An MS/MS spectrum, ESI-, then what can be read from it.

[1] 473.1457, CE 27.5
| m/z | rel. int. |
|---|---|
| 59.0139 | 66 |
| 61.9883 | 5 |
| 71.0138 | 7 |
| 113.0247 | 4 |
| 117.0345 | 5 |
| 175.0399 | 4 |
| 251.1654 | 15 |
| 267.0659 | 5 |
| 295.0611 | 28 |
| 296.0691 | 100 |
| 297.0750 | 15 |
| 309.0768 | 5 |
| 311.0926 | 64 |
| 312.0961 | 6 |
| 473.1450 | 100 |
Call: Likely formula C24H26O10 ([M-H]-, ion C24H25O10-). Estimated probability 0.88.
Peak formulas, by exact mass: m/z 59.0139 C2H3O2-; m/z 71.0138 C3H3O2-; m/z 113.0247 C5H5O3-; m/z 117.0345 C8H5O-; m/z 175.0399 C10H7O3-; m/z 267.0659 C16H11O4-; m/z 295.0611 C17H11O5- (C7H14O5 lost); m/z 296.0691 C17H12O5-•; m/z 309.0768 C18H13O5- (C6H12O5 lost); m/z 311.0926 C18H15O5- (C6H10O5 lost); m/z 473.1450 C24H25O10- (precursor)

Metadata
Organism listed for the study: Syzygium hancei
Instrument: Q Exactive
Data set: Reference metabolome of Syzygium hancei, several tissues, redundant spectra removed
